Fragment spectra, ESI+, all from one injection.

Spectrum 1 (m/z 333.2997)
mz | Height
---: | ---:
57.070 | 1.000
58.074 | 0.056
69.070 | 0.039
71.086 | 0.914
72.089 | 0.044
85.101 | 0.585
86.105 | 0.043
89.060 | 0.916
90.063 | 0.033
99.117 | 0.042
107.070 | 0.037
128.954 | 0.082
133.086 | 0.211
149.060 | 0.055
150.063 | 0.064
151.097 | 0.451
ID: Tentatively 2-[2-(2-tridecoxyethoxy)ethoxy]ethanol, CCCCCCCCCCCCCOCCOCCOCCO or a related isomer (C19H40O4, [M+H]+). Confidence 0.64. tR 364 s.
Annotated peaks: 57.070 C4H9+ | 71.086 C5H11+ | 85.101 C6H13+ | 99.117 C7H15+ | 151.097 C6H15O4+
Ranked candidates for C19H40O4 [M+H]+: 2-[2-(2-tridecoxyethoxy)ethoxy]ethanol, CCCCCCCCCCCCCOCCOCCOCCO 0.64 | 2-[2-[2-(11-methyldodecoxy)ethoxy]ethoxy]ethanol, CC(C)CCCCCCCCCCOCCOCCOCCO 0.04 | other 0.32

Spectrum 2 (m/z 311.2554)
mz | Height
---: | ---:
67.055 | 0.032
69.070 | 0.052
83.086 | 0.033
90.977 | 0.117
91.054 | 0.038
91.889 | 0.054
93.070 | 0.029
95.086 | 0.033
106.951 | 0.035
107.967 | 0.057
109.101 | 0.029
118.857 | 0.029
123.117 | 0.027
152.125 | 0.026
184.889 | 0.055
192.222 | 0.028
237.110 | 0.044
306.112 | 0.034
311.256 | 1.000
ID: Ion formula C17H36NaO3+; adduct and structure open. This ion alone may not settle the call. tR 365 s.

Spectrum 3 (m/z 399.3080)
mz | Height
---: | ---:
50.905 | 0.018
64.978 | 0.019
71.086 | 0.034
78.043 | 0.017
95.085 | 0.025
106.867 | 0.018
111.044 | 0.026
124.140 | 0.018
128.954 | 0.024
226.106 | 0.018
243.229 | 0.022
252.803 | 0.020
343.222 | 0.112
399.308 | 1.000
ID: Ion formula C21H44NaO5+; adduct and structure open. This ion alone may not settle the call. tR 365 s.

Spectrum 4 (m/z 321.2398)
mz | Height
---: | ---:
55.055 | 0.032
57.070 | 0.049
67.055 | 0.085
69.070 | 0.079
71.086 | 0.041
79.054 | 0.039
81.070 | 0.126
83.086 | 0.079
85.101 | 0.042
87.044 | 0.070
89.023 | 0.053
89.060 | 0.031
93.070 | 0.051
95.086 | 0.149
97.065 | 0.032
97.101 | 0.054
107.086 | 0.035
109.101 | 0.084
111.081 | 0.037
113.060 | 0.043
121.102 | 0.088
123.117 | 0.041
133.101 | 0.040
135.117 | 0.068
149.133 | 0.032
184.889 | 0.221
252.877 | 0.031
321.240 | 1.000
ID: Ion C18H34NaO3+, likely [M+Na]+ of C18H34O3; structure open. Class: Fatty Acyls. This ion alone may not settle the call. Confidence 0.78. tR 366 s.
Annotated peaks: 55.055 C4H7+ | 57.070 C4H9+ | 67.055 C5H7+ | 69.070 C5H9+ | 71.086 C5H11+ | 79.054 C6H7+ | 81.070 C6H9+ | 83.086 C6H11+ | 85.101 C6H13+ | 87.044 C4H7O2+ | 89.023 C3H5O3+ | 93.070 C7H9+ | 95.086 C7H11+ | 97.065 C6H9O+ | 97.101 C7H13+ | 107.086 C8H11+ | 109.101 C8H13+ | 111.081 C7H11O+ | 113.060 C6H9O2+ | 121.102 C9H13+ | 123.117 C9H15+ | 133.101 C10H13+ | 135.117 C10H15+ | 149.133 C11H17+ | 321.240 C18H34NaO3+ (precursor)

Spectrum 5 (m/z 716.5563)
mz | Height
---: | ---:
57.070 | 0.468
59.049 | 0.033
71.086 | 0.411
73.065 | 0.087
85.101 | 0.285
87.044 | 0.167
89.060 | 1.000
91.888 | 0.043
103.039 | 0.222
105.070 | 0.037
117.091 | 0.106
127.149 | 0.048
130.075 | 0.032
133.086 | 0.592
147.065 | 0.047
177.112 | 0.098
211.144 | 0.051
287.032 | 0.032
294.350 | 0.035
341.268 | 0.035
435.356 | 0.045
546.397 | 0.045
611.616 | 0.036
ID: Small ions: 133.086 C6H13O3+, 117.091 C6H13O2+, 103.039 C4H7O3+, 89.060 C4H9O2+, 87.044 C4H7O2+, 85.101 C6H13+, 73.065 C4H9O+, 71.086 C5H11+, 57.070 C4H9+. Formula: undetermined. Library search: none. tR 366 s.

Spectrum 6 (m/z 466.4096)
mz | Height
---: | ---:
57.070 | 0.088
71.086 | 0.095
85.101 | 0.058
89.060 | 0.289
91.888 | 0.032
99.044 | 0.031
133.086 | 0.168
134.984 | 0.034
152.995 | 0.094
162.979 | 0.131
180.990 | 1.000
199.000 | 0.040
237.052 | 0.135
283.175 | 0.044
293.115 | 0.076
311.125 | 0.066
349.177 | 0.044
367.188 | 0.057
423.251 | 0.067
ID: Ion C25H56NO6+, likely [M+NH4]+ of C25H52O6; structure open. Much of the strong signal is not assigned to this ion. tR 367 s.

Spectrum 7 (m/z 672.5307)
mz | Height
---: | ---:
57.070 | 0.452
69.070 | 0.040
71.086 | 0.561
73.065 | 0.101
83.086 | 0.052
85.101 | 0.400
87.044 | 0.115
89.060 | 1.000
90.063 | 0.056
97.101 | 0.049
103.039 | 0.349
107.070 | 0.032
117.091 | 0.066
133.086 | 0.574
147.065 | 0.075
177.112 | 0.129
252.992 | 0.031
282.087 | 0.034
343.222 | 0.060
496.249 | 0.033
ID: Small ions: 147.065 C6H11O4+, 133.086 C6H13O3+, 117.091 C6H13O2+, 103.039 C4H7O3+, 89.060 C4H9O2+, 87.044 C4H7O2+, 85.101 C6H13+, 83.086 C6H11+, 73.065 C4H9O+, 71.086 C5H11+, 57.070 C4H9+. Formula: undetermined. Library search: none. tR 367 s.

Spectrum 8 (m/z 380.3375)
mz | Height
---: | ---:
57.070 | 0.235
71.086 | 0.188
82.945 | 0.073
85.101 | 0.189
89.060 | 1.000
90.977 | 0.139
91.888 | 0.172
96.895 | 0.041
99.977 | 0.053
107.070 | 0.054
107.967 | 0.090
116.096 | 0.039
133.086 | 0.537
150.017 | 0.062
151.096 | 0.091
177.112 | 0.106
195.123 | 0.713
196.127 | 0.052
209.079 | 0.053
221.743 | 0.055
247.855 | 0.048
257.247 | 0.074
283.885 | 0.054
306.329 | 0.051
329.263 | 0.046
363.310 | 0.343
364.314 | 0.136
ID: Likely 3,6,9,12-Tetraoxatetracosan-1-ol, CCCCCCCCCCCCOCCOCCOCCOCCO or a close isomer (C20H42O5, [M+NH4]+). Class: Organooxygen compounds. Confidence 0.81. tR 367 s.
Annotated peaks: 57.070 C4H9+ | 71.086 C5H11+ | 85.101 C6H13+ | 107.070 C4H11O3+ | 151.096 C6H15O4+ | 195.123 C8H19O5+ | 363.310 C20H43O5+
Ranked candidates for C20H42O5 [M+NH4]+: 3,6,9,12-Tetraoxatetracosan-1-ol, CCCCCCCCCCCCOCCOCCOCCOCCO 0.81 | other 0.19

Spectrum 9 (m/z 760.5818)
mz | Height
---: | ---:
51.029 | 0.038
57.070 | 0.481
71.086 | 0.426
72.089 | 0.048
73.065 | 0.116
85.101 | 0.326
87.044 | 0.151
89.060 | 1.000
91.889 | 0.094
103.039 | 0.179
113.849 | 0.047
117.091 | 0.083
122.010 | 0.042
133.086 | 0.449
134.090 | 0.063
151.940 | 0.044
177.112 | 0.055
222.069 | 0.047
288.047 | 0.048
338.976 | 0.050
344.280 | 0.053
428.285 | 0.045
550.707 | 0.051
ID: Small ions: 133.086 C6H13O3+, 117.091 C6H13O2+, 103.039 C4H7O3+, 89.060 C4H9O2+, 87.044 C4H7O2+, 85.101 C6H13+, 73.065 C4H9O+, 71.086 C5H11+, 57.070 C4H9+. Formula: undetermined. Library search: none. tR 367 s.

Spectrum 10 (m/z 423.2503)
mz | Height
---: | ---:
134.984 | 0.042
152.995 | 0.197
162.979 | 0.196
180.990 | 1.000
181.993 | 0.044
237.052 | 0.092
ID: Tentatively dibutyl 2-dibutoxyphosphorylbutanedioate, CCCCOC(=O)CC(C(=O)OCCCC)P(=O)(OCCCC)OCCCC (C20H39O7P, [M+H]+). Confidence 0.64. tR 368 s.
Annotated peaks: 134.984 C3H4O4P+ | 152.995 C3H6O5P+ | 162.979 C4H4O5P+ | 180.990 C4H6O6P+ | 237.052 C8H14O6P+
Ranked candidates for C20H39O7P [M+H]+: dibutyl 2-dibutoxyphosphorylbutanedioate, CCCCOC(=O)CC(C(=O)OCCCC)P(=O)(OCCCC)OCCCC 0.64 | other 0.36

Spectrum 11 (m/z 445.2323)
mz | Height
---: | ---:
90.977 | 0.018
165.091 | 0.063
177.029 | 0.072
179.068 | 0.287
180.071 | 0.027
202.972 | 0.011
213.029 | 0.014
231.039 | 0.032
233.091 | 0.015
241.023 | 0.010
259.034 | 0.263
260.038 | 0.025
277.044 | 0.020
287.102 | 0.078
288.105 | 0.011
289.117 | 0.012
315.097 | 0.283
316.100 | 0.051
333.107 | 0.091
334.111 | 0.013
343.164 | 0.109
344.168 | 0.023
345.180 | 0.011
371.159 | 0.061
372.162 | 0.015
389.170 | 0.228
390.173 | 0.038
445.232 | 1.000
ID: Tentatively dibutyl 2-dibutoxyphosphorylbutanedioate, CCCCOC(=O)CC(C(=O)OCCCC)P(=O)(OCCCC)OCCCC (C20H39O7P, [M+Na]+). Confidence 0.53. tR 368 s.
Annotated peaks: 165.091 C10H13O2+ | 177.029 C4H11NaO4P+ | 179.068 C8H12NaO3+ | 213.029 C7H11NaO4P+ | 231.039 C7H13NaO5P+ | 233.091 C8H19NaO4P+ | 259.034 C8H13NaO6P+ | 277.044 C8H15NaO7P+ | 287.102 C11H21NaO5P+ | 289.117 C11H23NaO5P+ | 315.097 C12H21NaO6P+ | 333.107 C12H23NaO7P+ | 343.164 C15H29NaO5P+ | 371.159 C16H29NaO6P+ | 389.170 C16H31NaO7P+ | 445.232 C20H39NaO7P+ (precursor)
Ranked candidates for C20H39O7P [M+Na]+: dibutyl 2-dibutoxyphosphorylbutanedioate, CCCCOC(=O)CC(C(=O)OCCCC)P(=O)(OCCCC)OCCCC 0.53 | CC(C)COC(=O)CC(C(=O)OCC(C)C)P(=O)(OCC(C)C)OCC(C)C (in silico) 0.06 | other 0.41

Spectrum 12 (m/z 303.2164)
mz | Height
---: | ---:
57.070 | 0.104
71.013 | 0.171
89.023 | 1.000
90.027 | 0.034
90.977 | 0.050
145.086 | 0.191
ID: Tentatively dibutyl 2-butoxybutanedioate, CCCCOC(=O)CC(OCCCC)C(=O)OCCCC (C16H30O5, [M+H]+). Confidence 0.60. tR 369 s.
Annotated peaks: 57.070 C4H9+ | 71.013 C3H3O2+ | 89.023 C3H5O3+ | 145.086 C7H13O3+
Ranked candidates for C16H30O5 [M+H]+: dibutyl 2-butoxybutanedioate, CCCCOC(=O)CC(OCCCC)C(=O)OCCCC 0.60 | bis(2-methylpropyl) 2-(2-methylpropoxy)butanedioate, CC(C)COC(=O)CC(OCC(C)C)C(=O)OCC(C)C 0.09 | other 0.31

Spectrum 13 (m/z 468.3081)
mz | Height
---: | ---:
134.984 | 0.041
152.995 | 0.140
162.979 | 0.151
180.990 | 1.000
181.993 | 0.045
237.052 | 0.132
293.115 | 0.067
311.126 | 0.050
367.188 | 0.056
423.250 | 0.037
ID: Ion C22H47NO7P+, likely [M+NH4]+ of C22H43O7P; structure open. Confidence 0.74. tR 369 s.
Annotated peaks: 134.984 C3H4O4P+ | 152.995 C3H6O5P+ | 162.979 C4H4O5P+ | 180.990 C4H6O6P+ | 237.052 C8H14O6P+ | 311.126 C12H24O7P+ | 367.188 C16H32O7P+

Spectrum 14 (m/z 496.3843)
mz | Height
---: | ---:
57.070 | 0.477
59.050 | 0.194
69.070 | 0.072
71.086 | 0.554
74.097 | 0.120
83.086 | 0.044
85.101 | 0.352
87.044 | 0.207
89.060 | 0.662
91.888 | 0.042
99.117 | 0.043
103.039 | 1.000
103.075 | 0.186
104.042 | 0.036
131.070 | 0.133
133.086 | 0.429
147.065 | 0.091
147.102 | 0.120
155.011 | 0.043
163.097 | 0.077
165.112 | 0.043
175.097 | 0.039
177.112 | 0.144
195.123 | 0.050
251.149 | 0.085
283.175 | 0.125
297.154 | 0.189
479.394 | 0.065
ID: Tentatively CCCCCCCCCCCCCOCCOCCOCCOCCOCCOCC(=O)O or a related isomer (C25H50O8, [M+NH4]+). Confidence 0.59. tR 369 s.
Annotated peaks: 57.070 C4H9+ | 59.050 C3H7O+ | 69.070 C5H9+ | 71.086 C5H11+ | 83.086 C6H11+ | 85.101 C6H13+ | 87.044 C4H7O2+ | 89.060 C4H9O2+ | 99.117 C7H15+ | 103.039 C4H7O3+ | 103.075 C5H11O2+ | 131.070 C6H11O3+ | 133.086 C6H13O3+ | 147.065 C6H11O4+ | 147.102 C7H15O3+ | 163.097 C7H15O4+ | 165.112 C7H17O4+ | 177.112 C8H17O4+ | 195.123 C8H19O5+ | 251.149 C11H23O6+ | 283.175 C12H27O7+ | 297.154 C12H25O8+
Ranked candidates for C25H50O8 [M+NH4]+: CCCCCCCCCCCCCOCCOCCOCCOCCOCCOCC(=O)O 0.59 | other 0.41

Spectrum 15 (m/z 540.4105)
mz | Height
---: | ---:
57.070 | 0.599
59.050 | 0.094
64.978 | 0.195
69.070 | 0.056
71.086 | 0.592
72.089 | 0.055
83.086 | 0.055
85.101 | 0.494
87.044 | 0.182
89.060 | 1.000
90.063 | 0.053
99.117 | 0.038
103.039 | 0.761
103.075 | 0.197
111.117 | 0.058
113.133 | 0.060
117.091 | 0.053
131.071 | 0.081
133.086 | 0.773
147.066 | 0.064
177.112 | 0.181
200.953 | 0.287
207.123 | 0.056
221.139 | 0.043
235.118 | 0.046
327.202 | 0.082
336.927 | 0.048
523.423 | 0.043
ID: Tentatively CCCCCCCCCCCCCOCCOCCOCCOCCOCCOCCOCC(=O)O or a related isomer (C27H54O9, [M+NH4]+). Confidence 0.66. tR 370 s.
Annotated peaks: 57.070 C4H9+ | 59.050 C3H7O+ | 69.070 C5H9+ | 71.086 C5H11+ | 83.086 C6H11+ | 85.101 C6H13+ | 87.044 C4H7O2+ | 89.060 C4H9O2+ | 103.039 C4H7O3+ | 103.075 C5H11O2+ | 111.117 C8H15+ | 113.133 C8H17+ | 117.091 C6H13O2+ | 131.071 C6H11O3+ | 133.086 C6H13O3+ | 147.066 C6H11O4+ | 177.112 C8H17O4+ | 207.123 C9H19O5+ | 221.139 C10H21O5+ | 235.118 C10H19O6+ | 327.202 C14H31O8+
Ranked candidates for C27H54O9 [M+NH4]+: CCCCCCCCCCCCCOCCOCCOCCOCCOCCOCCOCC(=O)O 0.66 | other 0.34

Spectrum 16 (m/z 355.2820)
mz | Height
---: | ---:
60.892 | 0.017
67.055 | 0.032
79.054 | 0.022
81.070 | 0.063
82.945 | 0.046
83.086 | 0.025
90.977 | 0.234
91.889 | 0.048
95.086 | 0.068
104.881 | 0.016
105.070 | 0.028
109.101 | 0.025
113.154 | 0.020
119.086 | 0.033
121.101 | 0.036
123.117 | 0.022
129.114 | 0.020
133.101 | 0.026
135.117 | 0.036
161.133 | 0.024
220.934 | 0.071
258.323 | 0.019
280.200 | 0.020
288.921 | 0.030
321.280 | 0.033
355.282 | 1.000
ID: Ion formula C19H40NaO4+; adduct and structure open. This ion alone may not settle the call. tR 371 s.

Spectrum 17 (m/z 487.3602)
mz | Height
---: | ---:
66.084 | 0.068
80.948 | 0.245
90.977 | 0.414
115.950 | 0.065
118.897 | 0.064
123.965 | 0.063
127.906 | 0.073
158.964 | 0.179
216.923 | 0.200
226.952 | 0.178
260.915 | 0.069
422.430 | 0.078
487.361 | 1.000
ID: Ion formula C25H52NaO7+; adduct and structure open. This ion alone may not settle the call. Much of the strong signal is not assigned to this ion. tR 371 s.

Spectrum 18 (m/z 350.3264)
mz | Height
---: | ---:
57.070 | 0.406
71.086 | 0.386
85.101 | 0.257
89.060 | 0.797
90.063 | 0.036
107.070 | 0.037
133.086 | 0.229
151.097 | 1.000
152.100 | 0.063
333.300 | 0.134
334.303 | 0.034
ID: Tentatively 2-[2-(2-tridecoxyethoxy)ethoxy]ethanol, CCCCCCCCCCCCCOCCOCCOCCO or a related isomer (C19H40O4, [M+NH4]+). Class: Organooxygen compounds. Confidence 0.59. tR 372 s.
Annotated peaks: 57.070 C4H9+ | 71.086 C5H11+ | 85.101 C6H13+ | 151.097 C6H15O4+ | 333.300 C19H41O4+
Ranked candidates for C19H40O4 [M+NH4]+: 2-[2-(2-tridecoxyethoxy)ethoxy]ethanol, CCCCCCCCCCCCCOCCOCCOCCO 0.59 | 2-[2-[2-(11-methyldodecoxy)ethoxy]ethoxy]ethanol, CC(C)CCCCCCCCCCOCCOCCOCCO 0.07 | other 0.34

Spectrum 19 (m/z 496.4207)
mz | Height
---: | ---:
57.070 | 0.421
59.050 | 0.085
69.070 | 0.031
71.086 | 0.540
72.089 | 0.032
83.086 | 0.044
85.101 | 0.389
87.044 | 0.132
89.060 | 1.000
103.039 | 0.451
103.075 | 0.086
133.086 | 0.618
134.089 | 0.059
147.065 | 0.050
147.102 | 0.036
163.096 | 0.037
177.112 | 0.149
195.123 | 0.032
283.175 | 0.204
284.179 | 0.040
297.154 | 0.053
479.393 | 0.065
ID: Tentatively 3,6,9,12,15,18-Hexaoxadotriacontan-1-ol, CCCCCCCCCCCCCCOCCOCCOCCOCCOCCOCCO or a related isomer (C26H54O7, [M+NH4]+). Confidence 0.56. tR 374 s.
Annotated peaks: 57.070 C4H9+ | 59.050 C3H7O+ | 71.086 C5H11+ | 83.086 C6H11+ | 85.101 C6H13+ | 87.044 C4H7O2+ | 103.039 C4H7O3+ | 103.075 C5H11O2+ | 147.065 C6H11O4+ | 283.175 C12H27O7+ | 479.393 C26H55O7+
Ranked candidates for C26H54O7 [M+NH4]+: 3,6,9,12,15,18-Hexaoxadotriacontan-1-ol, CCCCCCCCCCCCCCOCCOCCOCCOCCOCCOCCO 0.56 | other 0.44
